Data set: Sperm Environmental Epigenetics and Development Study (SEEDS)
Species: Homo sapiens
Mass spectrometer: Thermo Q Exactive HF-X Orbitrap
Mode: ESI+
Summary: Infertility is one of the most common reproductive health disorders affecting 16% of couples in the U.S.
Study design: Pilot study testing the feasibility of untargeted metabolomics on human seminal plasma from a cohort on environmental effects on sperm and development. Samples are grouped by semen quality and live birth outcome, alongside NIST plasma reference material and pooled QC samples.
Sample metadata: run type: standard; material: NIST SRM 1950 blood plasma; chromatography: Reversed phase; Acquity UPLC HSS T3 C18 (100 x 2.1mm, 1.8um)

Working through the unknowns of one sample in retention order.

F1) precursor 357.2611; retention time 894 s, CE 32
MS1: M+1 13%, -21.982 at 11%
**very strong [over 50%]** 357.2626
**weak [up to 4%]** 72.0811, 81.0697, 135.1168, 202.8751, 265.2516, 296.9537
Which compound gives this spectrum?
Composition C18H38NaO5+; not identified further. Another ion of the same compound would help confirm this.

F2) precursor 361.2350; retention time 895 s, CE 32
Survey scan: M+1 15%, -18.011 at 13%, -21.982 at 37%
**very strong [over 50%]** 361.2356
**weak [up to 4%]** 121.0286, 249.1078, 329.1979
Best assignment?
Best ion formula, uncertain: C20H34NaO4+.

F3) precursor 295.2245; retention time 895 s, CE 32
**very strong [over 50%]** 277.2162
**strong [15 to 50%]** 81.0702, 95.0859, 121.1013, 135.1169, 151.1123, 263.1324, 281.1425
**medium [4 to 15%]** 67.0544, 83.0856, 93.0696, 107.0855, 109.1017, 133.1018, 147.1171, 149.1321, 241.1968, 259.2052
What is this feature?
Small ions: 149.1321 C11H17+, 95.0859 C7H11+, 93.0696 C7H9+, 83.0856 C6H11+, 81.0702 C6H9+, 67.0544 C5H7+. No confident formula. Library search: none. The spectrum may be mixed.

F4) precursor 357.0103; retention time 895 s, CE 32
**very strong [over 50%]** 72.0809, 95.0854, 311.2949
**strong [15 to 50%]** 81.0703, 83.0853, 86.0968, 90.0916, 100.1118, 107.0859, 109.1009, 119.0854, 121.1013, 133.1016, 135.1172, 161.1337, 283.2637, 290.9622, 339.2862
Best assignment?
Likely inorganic or metal-containing ion. This scan alone may not settle the call. (p = 0.78) The spectrum may be mixed.

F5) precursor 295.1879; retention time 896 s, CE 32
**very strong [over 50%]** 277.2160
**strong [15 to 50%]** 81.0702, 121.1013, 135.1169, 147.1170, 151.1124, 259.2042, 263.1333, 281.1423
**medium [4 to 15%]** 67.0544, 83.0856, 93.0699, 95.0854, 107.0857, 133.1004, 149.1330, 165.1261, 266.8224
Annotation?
Likely inorganic or metal-containing ion. This scan alone may not settle the call. (p = 0.78) The spectrum may be mixed.

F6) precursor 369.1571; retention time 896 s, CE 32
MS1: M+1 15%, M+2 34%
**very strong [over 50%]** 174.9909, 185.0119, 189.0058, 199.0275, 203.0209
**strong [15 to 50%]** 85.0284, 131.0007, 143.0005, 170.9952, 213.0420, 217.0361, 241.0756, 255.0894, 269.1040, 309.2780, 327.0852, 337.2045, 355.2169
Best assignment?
Likely metal adduct ion. (p = 0.61)

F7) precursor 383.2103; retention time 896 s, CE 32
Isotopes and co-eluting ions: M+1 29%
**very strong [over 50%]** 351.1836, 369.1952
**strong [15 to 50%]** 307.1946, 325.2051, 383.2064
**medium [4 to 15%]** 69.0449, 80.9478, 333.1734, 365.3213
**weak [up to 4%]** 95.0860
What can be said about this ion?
Losses from the precursor: CH4O to 351.1836. Small ions: 69.0449 C3H5N2+. Ranked ion formulas (unconfirmed): C17H35O7S+ (79% of fragment height). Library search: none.

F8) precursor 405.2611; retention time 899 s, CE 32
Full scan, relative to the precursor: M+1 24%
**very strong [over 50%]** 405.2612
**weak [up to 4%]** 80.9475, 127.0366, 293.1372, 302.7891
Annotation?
Composition C22H38NaO5+; not identified further.

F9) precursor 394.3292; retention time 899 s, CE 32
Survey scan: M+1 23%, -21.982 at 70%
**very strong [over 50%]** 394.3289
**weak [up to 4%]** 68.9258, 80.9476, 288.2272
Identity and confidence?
Composition C22H45NNaO3+; not identified further. Another ion of the same compound would help confirm this.

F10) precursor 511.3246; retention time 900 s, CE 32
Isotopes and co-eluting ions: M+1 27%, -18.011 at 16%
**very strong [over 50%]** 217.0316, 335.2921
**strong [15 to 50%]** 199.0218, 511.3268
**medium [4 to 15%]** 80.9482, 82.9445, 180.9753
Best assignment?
Best ion formula, uncertain: C26H48NaO8+. (p = 0.56).
Fragment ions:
  511.3268: C26H48NaO8+ (precursor)
  335.2921: C20H40NaO2+ (C6H8O6 lost)
  217.0316: C6H10NaO7+
  199.0218: C6H8NaO6+

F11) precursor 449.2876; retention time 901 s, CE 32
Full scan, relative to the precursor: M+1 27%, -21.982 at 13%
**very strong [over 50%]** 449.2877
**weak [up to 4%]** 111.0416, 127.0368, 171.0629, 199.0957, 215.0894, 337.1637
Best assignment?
Composition C24H42NaO6+; not identified further. (p = 0.98).
Fragment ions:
  449.2877: C24H42NaO6+ (precursor)
  215.0894: C8H16NaO5+
  199.0957: C10H15O4+
  171.0629: C6H12NaO4+
  127.0368: C4H8NaO3+
  111.0416: C4H8NaO2+

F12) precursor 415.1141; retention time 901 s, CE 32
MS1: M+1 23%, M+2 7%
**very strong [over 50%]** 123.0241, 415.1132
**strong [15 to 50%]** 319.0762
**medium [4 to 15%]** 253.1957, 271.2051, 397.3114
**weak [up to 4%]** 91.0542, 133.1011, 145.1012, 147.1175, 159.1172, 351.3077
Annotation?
Likely formula C26H16F2O3 ([M+H]+, ion C26H17F2O3+). Likely class: Benzene and substituted derivatives. (p = 0.91).
Candidates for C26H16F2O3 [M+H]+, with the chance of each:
  O=C(c1ccc(F)cc1)c1ccc(Oc2ccc(C(=O)c3ccc(F)cc3)cc2)cc1, p=0.30
  O=C(c1ccc(Oc2ccc(C(=O)c3ccccc3F)cc2)cc1)c1ccccc1F, p=0.05
  O=C(c1ccc(Oc2ccc(C(=O)c3cccc(F)c3)cc2)cc1)c1cccc(F)c1, p=0.05
  O=C(c1ccc(F)cc1)c1ccccc1Oc1ccccc1C(=O)c1ccc(F)cc1, p=0.05
  O=C(c1ccccc1F)c1ccccc1Oc1ccccc1C(=O)c1ccccc1F, p=0.05
  other, p=0.50
Fragment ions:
  415.1132: C26H17F2O3+ (precursor)
  123.0241: C7H4FO+

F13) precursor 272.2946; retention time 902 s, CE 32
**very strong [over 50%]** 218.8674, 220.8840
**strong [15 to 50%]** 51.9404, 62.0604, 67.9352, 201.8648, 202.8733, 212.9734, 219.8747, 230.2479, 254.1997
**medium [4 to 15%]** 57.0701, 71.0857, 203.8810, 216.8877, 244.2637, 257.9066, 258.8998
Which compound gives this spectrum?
Likely inorganic or metal-containing ion. This scan alone may not settle the call. (p = 0.78) The spectrum may be mixed.

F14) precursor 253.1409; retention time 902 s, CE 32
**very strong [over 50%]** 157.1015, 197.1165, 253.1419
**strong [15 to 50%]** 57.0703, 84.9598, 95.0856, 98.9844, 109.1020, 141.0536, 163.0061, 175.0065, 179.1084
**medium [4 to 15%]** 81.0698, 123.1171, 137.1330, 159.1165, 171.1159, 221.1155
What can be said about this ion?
Best ion formula, uncertain: C12H22NaO4+. This spectrum alone may not be enough to confirm it. (p = 0.69) The spectrum may be mixed.
Fragment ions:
  253.1419: C12H22NaO4+ (precursor)
  221.1155: C11H18NaO3+ (CH4O lost)
  197.1165: C11H17O3+ (CH5NaO lost)
  159.1165: C12H15+ (H7NaO4 lost)
  157.1015: C12H13+ (H9NaO4 lost)
  137.1330: C10H17+ (C2H5NaO4 lost)
  123.1171: C9H15+ (C3H7NaO4 lost)
  109.1020: C8H13+ (C4H9NaO4 lost)
  95.0856: C7H11+ (C5H11NaO4 lost)
  81.0698: C6H9+ (C6H13NaO4 lost)
  57.0703: C4H9+ (C8H13NaO4 lost)

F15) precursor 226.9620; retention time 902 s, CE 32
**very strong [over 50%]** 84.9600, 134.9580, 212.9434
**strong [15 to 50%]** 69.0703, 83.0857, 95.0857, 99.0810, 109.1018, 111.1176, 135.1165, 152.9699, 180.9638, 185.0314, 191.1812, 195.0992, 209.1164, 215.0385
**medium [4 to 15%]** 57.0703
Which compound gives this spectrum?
No confident formula. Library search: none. The spectrum may be mixed.

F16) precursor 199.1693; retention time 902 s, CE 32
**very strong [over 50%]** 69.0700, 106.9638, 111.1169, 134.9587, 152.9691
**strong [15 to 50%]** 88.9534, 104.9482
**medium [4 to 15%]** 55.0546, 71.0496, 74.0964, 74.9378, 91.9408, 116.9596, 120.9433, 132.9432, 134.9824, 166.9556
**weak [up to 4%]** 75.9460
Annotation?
Composition C12H23O2+; not identified further. Some main peaks are unassigned, so the spectrum may be mixed. The spectrum may be mixed.

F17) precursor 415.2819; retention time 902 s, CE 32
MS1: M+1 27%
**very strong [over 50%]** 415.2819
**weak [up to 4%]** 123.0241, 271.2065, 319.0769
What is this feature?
Best ion formula, uncertain: C24H40NaO4+. Another ion of the same compound would help confirm this.

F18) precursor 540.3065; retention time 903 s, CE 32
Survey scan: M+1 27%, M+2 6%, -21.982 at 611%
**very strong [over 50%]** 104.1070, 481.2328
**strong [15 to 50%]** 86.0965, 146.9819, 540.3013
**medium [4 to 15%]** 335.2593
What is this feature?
Likely formula C26H48NO7P ([M+Na]+, ion C26H48NNaO7P+). Likely class: Glycerophospholipids. (p = 0.98).
Fragment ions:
  540.3013: C26H48NNaO7P+ (precursor)
  481.2328: C23H39NaO7P+ (C3H9N lost)
  335.2593: C21H35O3+
  146.9819: C2H5NaO4P+
  104.1070: C5H14NO+
  86.0965: C5H12N+

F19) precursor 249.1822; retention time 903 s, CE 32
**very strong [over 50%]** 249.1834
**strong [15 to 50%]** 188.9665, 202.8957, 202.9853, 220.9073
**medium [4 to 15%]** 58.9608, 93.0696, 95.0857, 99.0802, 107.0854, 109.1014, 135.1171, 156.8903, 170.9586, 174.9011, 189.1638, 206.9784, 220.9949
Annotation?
Likely inorganic or metal-containing ion. (p = 0.80) The spectrum may be mixed.

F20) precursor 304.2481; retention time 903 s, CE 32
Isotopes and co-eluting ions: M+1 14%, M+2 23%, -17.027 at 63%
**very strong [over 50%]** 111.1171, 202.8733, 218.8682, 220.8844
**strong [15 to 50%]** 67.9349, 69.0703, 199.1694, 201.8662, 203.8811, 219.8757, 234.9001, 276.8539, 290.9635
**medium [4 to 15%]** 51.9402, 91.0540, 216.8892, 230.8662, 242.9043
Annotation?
Composition C16H34NO4+; not identified further. Some main peaks are unassigned, so the spectrum may be mixed.

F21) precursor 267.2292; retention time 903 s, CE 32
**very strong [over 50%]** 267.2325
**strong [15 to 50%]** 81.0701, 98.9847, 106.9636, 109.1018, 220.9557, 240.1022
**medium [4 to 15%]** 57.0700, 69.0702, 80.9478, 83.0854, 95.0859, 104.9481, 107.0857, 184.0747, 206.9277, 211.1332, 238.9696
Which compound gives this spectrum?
Small ions: 57.0700 C4H9+. No confident formula. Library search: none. The spectrum may be mixed.

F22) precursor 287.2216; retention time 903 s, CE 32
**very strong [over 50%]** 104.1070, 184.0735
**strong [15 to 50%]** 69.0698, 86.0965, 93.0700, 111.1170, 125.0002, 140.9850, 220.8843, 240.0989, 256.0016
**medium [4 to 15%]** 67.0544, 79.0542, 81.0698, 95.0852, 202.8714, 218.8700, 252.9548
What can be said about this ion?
Small ions: 111.1170 C8H15+, 95.0852 C7H11+, 86.0965 C5H12N+, 81.0698 C6H9+, 79.0542 C6H7+, 69.0698 C5H9+, 67.0544 C5H7+. No confident formula. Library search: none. The spectrum may be mixed.

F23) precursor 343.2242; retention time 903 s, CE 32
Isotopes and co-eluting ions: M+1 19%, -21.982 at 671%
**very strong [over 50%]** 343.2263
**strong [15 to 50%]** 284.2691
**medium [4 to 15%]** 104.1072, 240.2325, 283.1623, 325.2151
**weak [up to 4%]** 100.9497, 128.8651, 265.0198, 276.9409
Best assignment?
Best ion formula, uncertain: C20H32NaO3+. This scan alone may not settle the call.

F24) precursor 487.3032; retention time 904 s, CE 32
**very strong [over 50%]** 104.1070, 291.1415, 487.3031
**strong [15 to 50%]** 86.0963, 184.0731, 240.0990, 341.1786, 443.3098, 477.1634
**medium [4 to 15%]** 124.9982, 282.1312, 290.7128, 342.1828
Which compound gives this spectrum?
Small ions: 104.1070 C5H14NO+, 86.0963 C5H12N+. Commonly read as 104.1070 (choline), though other structures fit. No confident formula. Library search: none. The spectrum may be mixed.

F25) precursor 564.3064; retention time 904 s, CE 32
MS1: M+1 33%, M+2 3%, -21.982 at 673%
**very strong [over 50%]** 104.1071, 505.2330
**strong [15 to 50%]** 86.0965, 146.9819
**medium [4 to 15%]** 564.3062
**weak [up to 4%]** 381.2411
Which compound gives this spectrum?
Tentatively the lipid LPC 20:5 (C28H48NO7P, [M+Na]+). (p = 0.51).
Fragment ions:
  564.3062: C28H48NNaO7P+ (precursor)
  505.2330: C25H39NaO7P+ (C3H9N lost)
  146.9819: C2H5NaO4P+
  104.1071: C5H14NO+
  86.0965: C5H12N+
